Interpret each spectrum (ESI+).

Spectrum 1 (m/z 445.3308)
++++ (above 70% of base peak): [149.0232 [C8H5O3+]]
+++ (30-70%): [57.0708 [C4H9+] 71.0863 [C5H11+] 83.0862 [C6H11+] 85.1019 [C6H13+]]
++ (10-30%): [69.0707 [C5H9+] 92.0116 97.1019 [C7H13+] 139.1484 [C10H19+]]
+ (below 10%): [55.0552 [C4H7+] 81.0706 [C6H9+] 214.9854 219.9897 307.1920 [C18H27O4+]]
Call: Likely formula C28H44O4 ([M+H]+, ion C28H45O4+). Retention time: 53.8 min.

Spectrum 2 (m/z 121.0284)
++++ (above 70% of base peak): [121.0286 [C7H5O2+ precursor]]
++ (10-30%): [65.0395 [C5H5+]]
+ (below 10%): [54.9332 92.0116 93.0341 [C6H5O+]]
Call: Likely formula C7H4O2 ([M+H]+, ion C7H5O2+). Retention time: 53.9 min.
Structure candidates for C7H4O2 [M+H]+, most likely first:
- 0.07 cyclopenta[b]furan-2-one, O=C1C=C2C=CC=C2O1
- 0.04 8-oxabicyclo[3.2.1]octa-1,4,6-trien-3-one, O=c1cc2ccc(c1)o2
- 0.89 not listed

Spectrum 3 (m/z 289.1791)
++++ (above 70% of base peak): [57.0708 [C4H9+] 71.0863 [C5H11+] 85.1018 [C6H13+]]
++ (10-30%): [149.0234 [C8H5O3+]]
+ (below 10%): [53.0032 [C3HO+]]
Call: Ion formula probably C18H25O3+. Another ion of the same compound would help confirm this. Retention time: 54.0 min.

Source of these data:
MS platform: Q Exactive
Method: iterative inclusion list acquisition
Material: sewage sludge
Title: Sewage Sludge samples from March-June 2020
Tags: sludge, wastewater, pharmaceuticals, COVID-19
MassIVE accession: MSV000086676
